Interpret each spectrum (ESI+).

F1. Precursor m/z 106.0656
51.0190	18
52.0243	14
53.0396	22	C4H5+
54.0325	11	C3H4N+
55.0267	10
55.0533	12
65.0361	6
67.0178	15
67.0404	11
77.0377	68	C6H5+
78.0406	5
79.0414	20
79.0546	41	C6H7+
80.0488	100	C5H6N+
80.9400	12
81.0505	25
81.9346	14
82.0651	6
91.0415	15
93.0544	15
94.0254	20
106.0650	90	precursor
-> Best ion formula, uncertain: C7H8N+. Eluted at 0.5 min.
Chance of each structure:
3-azabicyclo[4.2.0]octa-1(6),2,4-triene, c1cc2c(cn1)CC2 as [M+H]+ 0.05
2,3-dimethyl-5,6-didehydropyridine, Cc1cc#cnc1C as [M+H]+ 0.04
5-Amino-2-methylphenol, Cc1ccc(N)cc1O as [M+H-H2O]+ 0.03
other 0.88

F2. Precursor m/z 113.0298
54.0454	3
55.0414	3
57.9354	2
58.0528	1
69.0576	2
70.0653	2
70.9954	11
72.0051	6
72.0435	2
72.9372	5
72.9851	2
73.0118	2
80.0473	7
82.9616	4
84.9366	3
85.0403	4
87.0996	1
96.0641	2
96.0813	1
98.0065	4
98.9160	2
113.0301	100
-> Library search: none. Formula: undetermined. Eluted at 0.6 min.

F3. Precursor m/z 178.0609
51.0020	10
54.0126	15
63.9963	8
66.0114	26
70.0445	9
78.0124	29
81.0219	94
91.0048	14
93.0224	19
94.0041	9	C3N3O+
96.0374	8
105.0194	45
106.0144	19
108.0312	11
109.0143	15
117.0199	12
118.9965	7
133.0207	7
136.0251	100
137.0262	15
160.0258	7
161.0261	8
-> Best ion formula, uncertain: C8H8N3O2+. A better scan would help confirm this. Eluted at 0.7 min.

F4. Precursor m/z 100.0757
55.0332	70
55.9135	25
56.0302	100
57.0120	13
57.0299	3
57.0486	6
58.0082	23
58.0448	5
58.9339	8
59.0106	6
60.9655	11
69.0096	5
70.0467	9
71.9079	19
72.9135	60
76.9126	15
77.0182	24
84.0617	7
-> Best ion formula, uncertain: C5H10NO+. Some main peaks are unassigned, so the spectrum may be mixed. Eluted at 0.7 min.

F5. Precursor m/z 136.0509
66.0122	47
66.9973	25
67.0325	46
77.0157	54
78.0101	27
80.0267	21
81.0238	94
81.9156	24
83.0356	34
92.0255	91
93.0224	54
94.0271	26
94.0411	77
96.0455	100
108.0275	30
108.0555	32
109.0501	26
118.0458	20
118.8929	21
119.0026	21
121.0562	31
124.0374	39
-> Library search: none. Formula: undetermined. Losses from the precursor: CO to 108.0555, C2H2O to 94.0411. Eluted at 0.8 min.

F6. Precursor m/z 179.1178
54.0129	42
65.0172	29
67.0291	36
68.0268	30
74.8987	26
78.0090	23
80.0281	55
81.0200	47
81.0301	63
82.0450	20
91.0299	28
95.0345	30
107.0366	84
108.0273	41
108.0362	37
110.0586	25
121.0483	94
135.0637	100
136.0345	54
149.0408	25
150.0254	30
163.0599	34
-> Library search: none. Formula: undetermined. Fragments with one fitting formula: 67.0291 C3H3N2+. Eluted at 0.8 min.

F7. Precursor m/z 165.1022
52.0322	15
54.0360	21
56.0500	24	C3H6N+
56.9411	23
63.0238	24	C5H3+
66.0479	20
68.0501	97	C4H6N+
77.0383	49	C6H5+
78.0420	23
80.0482	36	C5H6N+
91.0534	15	C7H7+
94.0524	45
94.0650	25	C6H8N+
108.0792	24	C7H10N+
110.1002	36
113.0390	40
114.0435	20
121.0757	100	C7H9N2+
122.0947	17	C8H12N+
140.0514	34
149.0693	31	C8H9N2O+
151.0771	19
-> Best ion formula, uncertain: C9H13N2O+. Eluted at 1.0 min.

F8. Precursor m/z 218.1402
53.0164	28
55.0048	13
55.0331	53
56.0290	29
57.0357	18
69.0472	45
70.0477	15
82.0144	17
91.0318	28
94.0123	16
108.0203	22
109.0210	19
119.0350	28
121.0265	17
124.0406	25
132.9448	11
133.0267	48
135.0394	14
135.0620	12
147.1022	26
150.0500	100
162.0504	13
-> Best ion formula, uncertain: C11H16N5+. A better scan would help confirm this. Some main peaks are unassigned, so the spectrum may be mixed. Eluted at 1.1 min.

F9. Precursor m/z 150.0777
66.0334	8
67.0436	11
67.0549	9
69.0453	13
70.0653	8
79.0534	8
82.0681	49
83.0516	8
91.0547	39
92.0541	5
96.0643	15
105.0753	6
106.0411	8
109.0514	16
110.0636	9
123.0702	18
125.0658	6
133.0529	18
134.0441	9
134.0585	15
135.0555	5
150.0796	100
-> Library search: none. Formula: undetermined. Fragments with one fitting formula: 91.0547 C7H7+, 70.0653 C4H8N+, 69.0453 C3H5N2+. Possible markers: 91.0547 (benzyl or tropylium), 70.0653 (proline immonium). Eluted at 1.2 min.

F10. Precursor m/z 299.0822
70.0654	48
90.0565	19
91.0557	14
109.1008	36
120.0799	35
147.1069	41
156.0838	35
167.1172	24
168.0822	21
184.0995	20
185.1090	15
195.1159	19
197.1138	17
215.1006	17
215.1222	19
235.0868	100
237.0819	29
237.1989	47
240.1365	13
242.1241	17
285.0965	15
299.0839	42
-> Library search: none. Formula: undetermined. Fragments with one fitting formula: 70.0654 C4H8N+. Possible markers: 70.0654 (proline immonium). Eluted at 1.3 min.

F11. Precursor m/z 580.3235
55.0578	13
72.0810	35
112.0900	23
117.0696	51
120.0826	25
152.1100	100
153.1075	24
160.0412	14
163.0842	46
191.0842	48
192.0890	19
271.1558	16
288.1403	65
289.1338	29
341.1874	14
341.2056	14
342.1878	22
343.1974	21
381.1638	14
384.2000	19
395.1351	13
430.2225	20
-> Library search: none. Formula: undetermined. Fragments with one fitting formula: 117.0696 C9H9+, 72.0810 C4H10N+. Eluted at 1.4 min.

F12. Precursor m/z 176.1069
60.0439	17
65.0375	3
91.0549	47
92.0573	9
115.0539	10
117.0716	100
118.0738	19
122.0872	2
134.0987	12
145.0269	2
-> Best ion formula, uncertain: C11H14NO+. A better scan would help confirm this. Some main peaks are unassigned, so the spectrum may be mixed. Eluted at 1.5 min.

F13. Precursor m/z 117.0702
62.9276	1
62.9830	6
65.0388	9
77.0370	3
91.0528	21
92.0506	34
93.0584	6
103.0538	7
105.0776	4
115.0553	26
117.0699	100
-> Ion formula C9H9+; adduct and structure open. A better scan would help confirm this. Eluted at 1.5 min.

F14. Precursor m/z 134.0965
54.0439	19
55.0174	17
65.0377	28	C5H5+
67.0554	13	C5H7+
68.0511	14
69.0710	19	C5H9+
78.0512	24
80.0452	12
81.0455	10
91.0550	100	C7H7+
92.0544	9
96.0013	23
106.0657	14	C7H8N+
108.0804	20	C7H10N+
109.0818	10
115.0518	71
116.0600	46
117.0696	97	C9H9+
118.0761	18
119.0706	29
120.0412	14
122.0418	12
-> Ion C9H12N+, likely [M+H]+ of C9H11N; structure open. Eluted at 1.5 min.
Chance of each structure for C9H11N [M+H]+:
tranylcypromine, NC1CC1c1ccccc1 0.18
Tetrahydroisoquinoline, c1ccc2c(c1)CCNC2 0.09
2-Aminoindane, NC1Cc2ccccc2C1 0.06
1-Aminoindane, NC1CCc2ccccc21 0.04
other 0.63

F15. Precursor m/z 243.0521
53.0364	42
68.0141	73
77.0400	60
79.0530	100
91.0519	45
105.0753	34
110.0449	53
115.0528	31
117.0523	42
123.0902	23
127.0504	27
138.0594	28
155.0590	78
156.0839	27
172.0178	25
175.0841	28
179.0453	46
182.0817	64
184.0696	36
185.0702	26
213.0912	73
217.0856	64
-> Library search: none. Formula: undetermined. Fragments with one fitting formula: 68.0141 C3H2NO+. Eluted at 1.6 min.

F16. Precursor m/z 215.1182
55.0552	20	C4H7+
81.0434	27	C4H5N2+
83.0553	31
91.0554	100	C7H7+
93.0450	22	C5H5N2+
93.0520	27
93.0695	20	C7H9+
94.0581	16
95.0606	46	C5H7N2+
104.0562	16
106.0256	19
123.0553	65	C6H7N2O+
127.0942	26
128.0588	52
130.0659	44	C9H8N+
131.0704	32
154.0676	22
155.0606	21	C10H7N2+
156.0733	21
171.0939	26
175.0830	22
200.0917	47
-> Ion C13H15N2O+, likely [M+H]+ of C13H14N2O; structure open. A better scan would help confirm this. Eluted at 1.6 min.

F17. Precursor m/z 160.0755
69.0335	23	C4H5O+
77.0412	29
89.0408	17
91.0575	21
103.0538	14	C8H7+
104.0589	13
106.0662	15	C7H8N+
108.0829	17
115.0547	27	C9H7+
116.0513	14
117.0562	59
118.0655	62	C8H8N+
119.0688	14
120.0819	80
132.0806	41	C9H10N+
134.0989	21
142.0628	23
144.0434	15	C9H6NO+
144.0799	100
145.9701	16
147.0651	19
160.0768	53	precursor
-> Ion formula C10H10NO+; adduct and structure open. Eluted at 1.6 min.
Chance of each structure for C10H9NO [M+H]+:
8-Hydroxyquinaldine, Cc1ccc2cccc(O)c2n1 0.07
tiliquinol, Cc1ccc(O)c2ncccc12 0.05
Hydroxymethylquinoline, Cc1cc(O)c2ccccc2n1 0.05
other 0.83

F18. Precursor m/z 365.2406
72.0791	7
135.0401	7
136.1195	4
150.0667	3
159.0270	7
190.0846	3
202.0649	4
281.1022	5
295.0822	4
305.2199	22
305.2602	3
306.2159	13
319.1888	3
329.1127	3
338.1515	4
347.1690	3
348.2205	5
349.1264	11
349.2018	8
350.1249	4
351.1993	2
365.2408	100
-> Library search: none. Formula: undetermined. Losses from the precursor: C2H4O2 to 305.2199. Fragments with one fitting formula: 72.0791 C4H10N+. Eluted at 1.7 min.

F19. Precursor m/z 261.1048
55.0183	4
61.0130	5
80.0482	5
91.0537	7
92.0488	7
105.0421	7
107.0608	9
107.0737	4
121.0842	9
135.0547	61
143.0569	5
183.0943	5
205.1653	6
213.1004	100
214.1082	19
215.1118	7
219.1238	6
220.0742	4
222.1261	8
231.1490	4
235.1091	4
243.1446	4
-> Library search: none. Tentative formulas, best first: C14H17N2OS+ 0.84. Top candidate: [M+H]+ of C14H16N2OS. Under C14H17N2OS+: peaks explained: 213.1004 C13H13N2O+, 135.0547 C7H7N2O+, 107.0608 C6H7N2+, 92.0488 C6H6N+, 91.0537 C7H7+, 80.0482 C5H6N+. Losses from the precursor: CH4S to 213.1004. Eluted at 1.7 min.

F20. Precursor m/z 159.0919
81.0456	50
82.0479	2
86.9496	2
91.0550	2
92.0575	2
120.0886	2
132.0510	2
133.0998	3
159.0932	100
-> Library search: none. Tentative formulas, best first: C10H11N2+ 0.78. Top candidate: [M+H]+ of C10H10N2. Under C10H11N2+: peaks explained: 91.0550 C7H7+, 81.0456 C4H5N2+. Losses from the precursor: C6H6 to 81.0456. Eluted at 1.8 min.

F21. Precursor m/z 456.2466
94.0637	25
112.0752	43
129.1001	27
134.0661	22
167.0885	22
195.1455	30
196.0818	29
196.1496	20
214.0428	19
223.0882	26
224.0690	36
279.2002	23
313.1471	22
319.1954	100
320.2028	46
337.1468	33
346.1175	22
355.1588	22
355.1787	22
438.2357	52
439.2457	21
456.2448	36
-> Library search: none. Formula: undetermined. Losses from the precursor: H2O to 438.2357. Eluted at 1.8 min.

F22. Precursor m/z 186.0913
55.0524	12	C4H7+
63.0236	10	C5H3+
65.0383	9	C5H5+
77.0392	48	C6H5+
89.0404	15
91.0557	53
92.0566	13
93.0632	10
103.0560	20
115.0575	14
128.0502	47	C9H6N+
129.0572	21
130.0663	68	C9H8N+
131.0671	16
141.0650	9
142.0648	21	C10H8N+
143.0738	30
144.0798	44	C10H10N+
156.0798	10	C11H10N+
166.0678	12
167.0735	100
168.0788	14
-> Ion C12H12NO+, likely [M+H]+ of C12H11NO; structure open. Eluted at 1.8 min.

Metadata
Species: Antarctic bacteria
Acquired on: Agilent QTOF
Medium: YES
Treatment: untreated control
Dataset: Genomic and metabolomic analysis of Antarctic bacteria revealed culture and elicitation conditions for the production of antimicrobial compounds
